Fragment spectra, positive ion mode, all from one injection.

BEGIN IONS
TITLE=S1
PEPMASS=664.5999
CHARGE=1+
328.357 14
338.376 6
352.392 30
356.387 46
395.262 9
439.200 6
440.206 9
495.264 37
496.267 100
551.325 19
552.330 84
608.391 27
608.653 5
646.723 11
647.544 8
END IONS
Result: Tentative composition C45H78NO2+. This scan alone may not settle the call. Retention time: 71.4 min.

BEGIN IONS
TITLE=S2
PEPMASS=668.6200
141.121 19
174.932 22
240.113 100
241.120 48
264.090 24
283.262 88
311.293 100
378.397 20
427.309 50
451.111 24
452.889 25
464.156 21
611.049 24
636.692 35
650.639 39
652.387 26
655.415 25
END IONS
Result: Tentative composition C41H82NO5+. This scan alone may not settle the call. Retention time: 72.1 min.

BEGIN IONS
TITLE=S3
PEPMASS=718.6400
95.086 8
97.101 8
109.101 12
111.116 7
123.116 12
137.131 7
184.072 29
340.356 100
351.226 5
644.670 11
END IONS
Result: Small ions: 137.131 C10H17+, 123.116 C9H15+, 111.116 C8H15+, 109.101 C8H13+, 97.101 C7H13+, 95.086 C7H11+. No formula scored well. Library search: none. Retention time: 71.7 min.

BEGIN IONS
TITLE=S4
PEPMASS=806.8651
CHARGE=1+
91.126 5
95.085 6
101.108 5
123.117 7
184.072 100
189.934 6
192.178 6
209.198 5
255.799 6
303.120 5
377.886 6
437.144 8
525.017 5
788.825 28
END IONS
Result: Small ions: 123.117 C9H15+, 95.085 C7H11+. No formula scored well. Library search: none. Retention time: 71.4 min.

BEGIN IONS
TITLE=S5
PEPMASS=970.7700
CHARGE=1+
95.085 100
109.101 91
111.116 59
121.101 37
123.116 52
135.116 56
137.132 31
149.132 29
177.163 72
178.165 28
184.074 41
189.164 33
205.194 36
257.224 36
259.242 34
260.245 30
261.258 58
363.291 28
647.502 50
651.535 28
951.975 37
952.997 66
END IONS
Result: Small ions: 149.132 C11H17+, 137.132 C10H17+, 135.116 C10H15+, 123.116 C9H15+, 121.101 C9H13+, 111.116 C8H15+, 109.101 C8H13+, 95.085 C7H11+. No formula scored well. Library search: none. Retention time: 72.0 min.

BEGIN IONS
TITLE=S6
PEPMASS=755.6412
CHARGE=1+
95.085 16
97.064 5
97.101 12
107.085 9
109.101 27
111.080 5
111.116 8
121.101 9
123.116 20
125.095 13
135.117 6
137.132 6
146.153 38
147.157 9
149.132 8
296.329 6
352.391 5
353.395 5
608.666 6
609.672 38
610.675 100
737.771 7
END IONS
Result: Tentative composition C51H83N2O2+. This ion alone may not settle the call. Retention time: 71.3 min.

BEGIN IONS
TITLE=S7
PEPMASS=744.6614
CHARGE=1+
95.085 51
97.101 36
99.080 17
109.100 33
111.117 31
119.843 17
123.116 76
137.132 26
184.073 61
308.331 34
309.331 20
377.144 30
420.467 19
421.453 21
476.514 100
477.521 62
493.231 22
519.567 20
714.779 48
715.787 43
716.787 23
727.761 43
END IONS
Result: Small ions: 137.132 C10H17+, 123.116 C9H15+, 111.117 C8H15+, 109.100 C8H13+, 97.101 C7H13+, 95.085 C7H11+. No formula scored well. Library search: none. Retention time: 72.5 min.

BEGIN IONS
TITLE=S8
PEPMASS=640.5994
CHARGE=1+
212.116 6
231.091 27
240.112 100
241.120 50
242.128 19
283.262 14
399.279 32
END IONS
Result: Tentative composition C43H78NO2+. This scan alone may not settle the call. Retention time: 71.9 min.

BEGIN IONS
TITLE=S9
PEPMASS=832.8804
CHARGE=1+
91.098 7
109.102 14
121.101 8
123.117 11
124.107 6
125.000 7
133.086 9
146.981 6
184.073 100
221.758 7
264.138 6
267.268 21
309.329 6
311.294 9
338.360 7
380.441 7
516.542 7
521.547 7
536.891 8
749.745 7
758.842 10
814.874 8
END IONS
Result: Small ions: 133.086 C6H13O3+, 123.117 C9H15+, 121.101 C9H13+, 109.102 C8H13+. No formula scored well. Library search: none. Retention time: 72.0 min.

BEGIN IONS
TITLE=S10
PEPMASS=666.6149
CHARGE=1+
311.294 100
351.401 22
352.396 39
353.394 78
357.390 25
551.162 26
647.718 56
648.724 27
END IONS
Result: Tentative composition C45H80NO2+. This scan alone may not settle the call. Retention time: 71.9 min.

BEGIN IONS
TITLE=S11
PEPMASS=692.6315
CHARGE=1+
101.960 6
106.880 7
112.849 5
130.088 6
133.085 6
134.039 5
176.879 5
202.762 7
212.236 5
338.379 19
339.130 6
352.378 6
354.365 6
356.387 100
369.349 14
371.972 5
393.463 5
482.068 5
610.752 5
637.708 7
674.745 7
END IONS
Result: Tentative composition C47H82NO2+. Likely class: Steroids and steroid derivatives. Retention time: 72.1 min.
Peak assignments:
212.236 = C14H30N+
338.379 = C23H48N+
356.387 = C23H50NO+
369.349 = C27H45+

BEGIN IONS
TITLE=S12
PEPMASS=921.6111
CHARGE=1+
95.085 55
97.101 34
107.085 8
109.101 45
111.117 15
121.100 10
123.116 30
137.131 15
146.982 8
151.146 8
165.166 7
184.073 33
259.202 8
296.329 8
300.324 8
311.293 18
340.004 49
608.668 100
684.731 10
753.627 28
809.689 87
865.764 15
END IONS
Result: Small ions: 137.131 C10H17+, 123.116 C9H15+, 121.100 C9H13+, 111.117 C8H15+, 109.101 C8H13+, 107.085 C8H11+, 97.101 C7H13+, 95.085 C7H11+. No formula scored well. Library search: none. Retention time: 71.1 min.

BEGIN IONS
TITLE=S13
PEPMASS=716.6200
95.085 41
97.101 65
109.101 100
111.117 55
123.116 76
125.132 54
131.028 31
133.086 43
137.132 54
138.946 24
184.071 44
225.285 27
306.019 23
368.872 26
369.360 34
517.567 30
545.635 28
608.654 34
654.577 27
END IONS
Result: Small ions: 137.132 C10H17+, 133.086 C6H13O3+, 125.132 C9H17+, 123.116 C9H15+, 111.117 C8H15+, 109.101 C8H13+, 97.101 C7H13+, 95.085 C7H11+. Possible markers: 133.086 (polyethylene glycol unit). No formula scored well. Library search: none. Retention time: 71.2 min.

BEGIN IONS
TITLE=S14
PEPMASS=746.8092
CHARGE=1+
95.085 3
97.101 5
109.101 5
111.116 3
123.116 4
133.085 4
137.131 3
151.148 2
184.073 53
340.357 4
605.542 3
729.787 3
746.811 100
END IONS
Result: Small ions: 123.116 C9H15+, 111.116 C8H15+, 109.101 C8H13+, 97.101 C7H13+, 95.085 C7H11+. No formula scored well. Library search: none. Retention time: 72.4 min.

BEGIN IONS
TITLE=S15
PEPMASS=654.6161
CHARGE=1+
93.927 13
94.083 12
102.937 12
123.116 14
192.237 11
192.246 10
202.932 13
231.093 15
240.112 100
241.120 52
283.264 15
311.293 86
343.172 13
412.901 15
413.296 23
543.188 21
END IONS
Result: Tentative composition C44H80NO2+. This scan alone may not settle the call. Retention time: 72.4 min.

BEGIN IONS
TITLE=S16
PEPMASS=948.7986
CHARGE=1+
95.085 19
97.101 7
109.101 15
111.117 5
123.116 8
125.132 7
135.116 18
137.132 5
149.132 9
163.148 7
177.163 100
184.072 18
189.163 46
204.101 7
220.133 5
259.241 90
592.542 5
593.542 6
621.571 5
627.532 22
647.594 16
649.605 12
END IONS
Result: Tentative composition C61H106NO6+. Retention time: 72.4 min.
Peak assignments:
95.085 = C7H11+
97.101 = C7H13+
109.101 = C8H13+
111.117 = C8H15+
123.116 = C9H15+
125.132 = C9H17+
135.116 = C10H15+
137.132 = C10H17+
149.132 = C11H17+
163.148 = C12H19+
177.163 = C13H21+
184.072 = C9H12O4+•
189.163 = C14H21+
204.101 = C12H14NO2+
220.133 = C13H18NO2+
259.241 = C19H31+
592.542 = C41H70NO+
627.532 = C41H71O4+
647.594 = C42H79O4+

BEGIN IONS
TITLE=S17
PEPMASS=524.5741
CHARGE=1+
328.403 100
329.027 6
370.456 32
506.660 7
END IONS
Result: Ion formula C35H74NO+; adduct and structure open. This scan alone may not settle the call. Retention time: 71.9 min.

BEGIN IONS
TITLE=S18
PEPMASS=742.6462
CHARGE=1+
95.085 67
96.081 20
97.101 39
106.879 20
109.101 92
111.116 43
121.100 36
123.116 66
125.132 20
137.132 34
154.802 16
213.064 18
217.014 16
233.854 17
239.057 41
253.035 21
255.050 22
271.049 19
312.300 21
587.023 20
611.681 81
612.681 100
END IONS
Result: Tentative composition C51H84NO2+. Retention time: 71.9 min.

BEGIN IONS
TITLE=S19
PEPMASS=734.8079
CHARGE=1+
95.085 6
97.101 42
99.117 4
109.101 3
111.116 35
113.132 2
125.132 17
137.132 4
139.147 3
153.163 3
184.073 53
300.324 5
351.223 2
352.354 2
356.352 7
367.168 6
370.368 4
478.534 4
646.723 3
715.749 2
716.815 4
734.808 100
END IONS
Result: Small ions: 153.163 C11H21+, 139.147 C10H19+, 137.132 C10H17+, 125.132 C9H17+, 111.116 C8H15+, 109.101 C8H13+, 99.117 C7H15+, 97.101 C7H13+, 95.085 C7H11+. No formula scored well. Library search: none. Retention time: 71.6 min.

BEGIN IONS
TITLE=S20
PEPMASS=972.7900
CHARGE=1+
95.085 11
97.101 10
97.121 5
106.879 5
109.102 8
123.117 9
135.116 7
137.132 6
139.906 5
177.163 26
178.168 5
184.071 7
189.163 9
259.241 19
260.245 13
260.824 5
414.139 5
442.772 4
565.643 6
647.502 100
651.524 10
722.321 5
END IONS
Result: Small ions: 137.132 C10H17+, 135.116 C10H15+, 123.117 C9H15+, 109.102 C8H13+, 97.101 C7H13+, 95.085 C7H11+. No formula scored well. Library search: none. Retention time: 72.3 min.

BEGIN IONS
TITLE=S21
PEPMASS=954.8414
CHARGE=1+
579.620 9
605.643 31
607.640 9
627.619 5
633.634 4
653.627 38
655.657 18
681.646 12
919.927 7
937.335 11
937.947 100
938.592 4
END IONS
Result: Tentative composition C61H112NO6+. Much of the strong signal is not assigned to this ion. Retention time: 71.4 min.

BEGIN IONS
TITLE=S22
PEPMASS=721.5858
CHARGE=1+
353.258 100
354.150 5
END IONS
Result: Tentative composition C49H78NaO2+. This scan alone may not settle the call. Much of the strong signal is not assigned to this ion. Retention time: 71.8 min.

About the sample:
Organism or sample type: Homo sapiens
Mass spectrometer: LTQ Orbitrap Velos
This injection: time: 0 h; method: lipidomics LC-MS/MS, HSST3 column, positive mode; treatment: icMERS-CoV infection; material: primary lung fibroblasts
Study: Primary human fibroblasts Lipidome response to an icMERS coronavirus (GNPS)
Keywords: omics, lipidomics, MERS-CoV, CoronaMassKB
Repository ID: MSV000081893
